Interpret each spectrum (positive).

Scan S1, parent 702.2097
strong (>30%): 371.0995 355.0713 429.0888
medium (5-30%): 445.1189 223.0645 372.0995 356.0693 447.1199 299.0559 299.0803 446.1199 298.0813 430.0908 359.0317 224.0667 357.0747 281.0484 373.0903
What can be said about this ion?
Likely siloxane background ion. Retention 6.0 min.

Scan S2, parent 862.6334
strong (>30%): 520.5054 [C34H66NO2+] 264.2649 [C18H34N+] 844.6102 [C46H86NO12+ (loss of H2O)] 538.5243 521.5171
medium (5-30%): 539.5248 697.7026 265.2850 [C19H37+] 523.5220 795.4717 115.0873 680.6885 483.0074 265.2560 649.0756 254.2813 [C17H36N+] 505.5196 153.0340
Identity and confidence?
Likely formula C46H87NO13 ([M+H]+, ion C46H88NO13+). Class: Sphingolipids. A better scan would help confirm this. Retention 6.2 min.

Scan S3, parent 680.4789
strong (>30%): 663.4547 [C42H64O4P+ (loss of NH3)] 664.4542 365.1378 607.3893 [C38H56O4P+ (loss of C4H11N)]
medium (5-30%): 337.1079 495.2591 [C30H40O4P+] 552.3264 [C33H47NO4P+] 366.1357 551.3331 665.4587 608.3828 [C37H55NO4P+ (loss of C5H12)] 663.3970
weak (<5%): 338.1066 337.0794 327.0771 607.5416 668.2578 209.0471
What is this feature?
[M+NH4]+ of C42H63O4P; best candidate, uncertain: Tris(2,4-di-tert-butylphenyl)phosphate, CC(C)(C)c1ccc(OP(=O)(Oc2ccc(C(C)(C)C)cc2C(C)(C)C)Oc2ccc(C(C)(C)C)cc2C(C)(C)C)c(C(C)(C)C)c1. Retention 6.4 min.
Ranked candidates for C42H63O4P [M+NH4]+: Tris(2,4-di-tert-butylphenyl)phosphate, CC(C)(C)c1ccc(OP(=O)(Oc2ccc(C(C)(C)C)cc2C(C)(C)C)Oc2ccc(C(C)(C)C)cc2C(C)(C)C)c(C(C)(C)C)c1 0.62; other 0.38

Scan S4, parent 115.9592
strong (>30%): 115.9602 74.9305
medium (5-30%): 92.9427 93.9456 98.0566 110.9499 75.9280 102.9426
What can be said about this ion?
Likely inorganic or metal-containing ion. Retention 6.1 min.

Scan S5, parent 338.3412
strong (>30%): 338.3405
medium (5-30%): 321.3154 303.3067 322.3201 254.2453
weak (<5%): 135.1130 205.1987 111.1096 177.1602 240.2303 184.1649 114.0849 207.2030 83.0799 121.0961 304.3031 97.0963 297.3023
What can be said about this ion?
A weak lead: FA 22:1 amide, C22H43NO, [M+H]+. Retention 5.9 min.

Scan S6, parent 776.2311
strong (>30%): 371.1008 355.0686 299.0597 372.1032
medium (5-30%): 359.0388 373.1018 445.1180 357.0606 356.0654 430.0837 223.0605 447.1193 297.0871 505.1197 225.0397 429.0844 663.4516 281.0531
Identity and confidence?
Likely siloxane background ion. A better scan would help confirm this. Retention 6.4 min.

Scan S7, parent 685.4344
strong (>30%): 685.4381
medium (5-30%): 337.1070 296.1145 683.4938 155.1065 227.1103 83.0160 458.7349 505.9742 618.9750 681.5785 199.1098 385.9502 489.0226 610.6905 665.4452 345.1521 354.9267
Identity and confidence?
Ion formula C42H63NaO4P+; adduct and structure open. This ion alone may not settle the call. Retention 6.3 min.

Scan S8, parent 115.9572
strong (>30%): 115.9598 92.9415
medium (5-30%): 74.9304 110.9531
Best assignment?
Likely inorganic or metal-containing ion. Retention 6.0 min.

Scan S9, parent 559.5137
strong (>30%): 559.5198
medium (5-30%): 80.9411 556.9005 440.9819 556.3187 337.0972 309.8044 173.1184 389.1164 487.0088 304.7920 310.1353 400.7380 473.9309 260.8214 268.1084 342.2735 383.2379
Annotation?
Tentative composition C34H68N2NaO2+. This ion alone may not settle the call. Retention 6.0 min.

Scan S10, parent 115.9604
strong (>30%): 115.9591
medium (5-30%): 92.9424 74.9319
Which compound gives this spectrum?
Likely inorganic or metal-containing ion. A better scan would help confirm this. Retention 5.9 min.

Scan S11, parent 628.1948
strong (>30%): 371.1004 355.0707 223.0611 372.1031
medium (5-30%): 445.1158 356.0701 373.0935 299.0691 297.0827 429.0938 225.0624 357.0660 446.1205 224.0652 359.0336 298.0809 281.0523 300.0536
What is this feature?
Likely siloxane background ion. Retention 5.7 min.

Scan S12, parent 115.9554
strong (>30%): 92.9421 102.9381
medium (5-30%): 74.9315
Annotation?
Likely inorganic or metal-containing ion. Retention 6.7 min.

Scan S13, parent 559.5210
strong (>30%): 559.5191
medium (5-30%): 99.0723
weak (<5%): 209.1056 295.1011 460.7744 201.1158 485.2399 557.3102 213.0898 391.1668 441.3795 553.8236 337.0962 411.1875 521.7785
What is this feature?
Tentative composition C34H68N2NaO2+. This ion alone may not settle the call. Retention 6.0 min.

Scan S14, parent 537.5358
strong (>30%): 537.5339 [C34H69N2O2+ (precursor)] 282.2789 [C18H36NO+] 299.3058 [C18H39N2O+]
medium (5-30%): 283.2795 281.2976 489.8069 301.3142 300.3108 471.8023
weak (<5%): 507.8216 408.7839 284.2820 535.2311 264.8571 101.0698 123.1021 135.0251 202.8539
What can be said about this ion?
Tentatively N-[2-(hexadecanoylamino)ethyl]hexadecanamide, CCCCCCCCCCCCCCCC(=O)NCCNC(=O)CCCCCCCCCCCCCCC or a related isomer (C34H68N2O2, [M+H]+). Class: Fatty Acyls. A better scan would help confirm this. Retention 6.0 min.
Ranked candidates for C34H68N2O2 [M+H]+: N-[2-(hexadecanoylamino)ethyl]hexadecanamide, CCCCCCCCCCCCCCCC(=O)NCCNC(=O)CCCCCCCCCCCCCCC 0.63; other 0.37

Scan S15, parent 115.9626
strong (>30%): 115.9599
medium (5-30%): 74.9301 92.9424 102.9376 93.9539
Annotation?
Likely inorganic or metal-containing ion. A better scan would help confirm this. Retention 6.8 min.

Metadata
Organism: Homo sapiens
Mass spectrometer: maXis
Material: urine
Clinical group: healthy
Title: DrugMetabolism
Accession: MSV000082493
